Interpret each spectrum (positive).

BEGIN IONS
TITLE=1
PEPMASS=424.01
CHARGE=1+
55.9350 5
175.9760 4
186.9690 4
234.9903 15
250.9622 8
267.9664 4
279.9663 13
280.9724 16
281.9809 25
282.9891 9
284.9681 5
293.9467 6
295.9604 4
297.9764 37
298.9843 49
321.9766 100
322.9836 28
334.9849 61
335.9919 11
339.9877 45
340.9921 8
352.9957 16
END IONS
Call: Reads as inorganic or metal-containing ion. Estimated probability 0.80. Observed at 88 s.

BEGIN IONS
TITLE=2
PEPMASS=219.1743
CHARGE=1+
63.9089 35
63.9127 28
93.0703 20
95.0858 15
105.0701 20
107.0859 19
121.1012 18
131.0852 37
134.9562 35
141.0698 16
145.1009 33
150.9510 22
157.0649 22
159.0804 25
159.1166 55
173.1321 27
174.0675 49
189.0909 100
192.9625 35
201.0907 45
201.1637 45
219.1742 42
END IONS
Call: Fragments with one fitting formula: 173.1321 C13H17+, 131.0852 C10H11+, 107.0859 C8H11+, 105.0701 C8H9+, 95.0858 C7H11+, 93.0703 C7H9+. No formula scored well. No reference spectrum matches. Observed at 133 s.

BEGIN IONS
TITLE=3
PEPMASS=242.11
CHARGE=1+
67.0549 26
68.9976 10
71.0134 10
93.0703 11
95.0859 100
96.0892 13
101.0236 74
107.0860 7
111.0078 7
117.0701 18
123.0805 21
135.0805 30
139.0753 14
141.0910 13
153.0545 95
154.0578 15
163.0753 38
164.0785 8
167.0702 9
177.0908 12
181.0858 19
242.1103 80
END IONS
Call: Likely formula C12H16O5 ([M+H]+, ion C12H17O5+). What was isolated is the M+1 isotope of that ion. Estimated probability 0.80. Observed at 139 s.

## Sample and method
Source: Euphorbiaceae
Mass spectrometer: Q-Exactive Plus
Preparation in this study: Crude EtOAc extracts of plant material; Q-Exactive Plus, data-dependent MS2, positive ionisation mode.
Setting: New Caledonia
Extract: ethyl acetate
Material: plant crude extract
Method: Q-Exactive Plus, ddMS2, positive mode
Project: New Caledonian Euphorbiaceae part1
MassIVE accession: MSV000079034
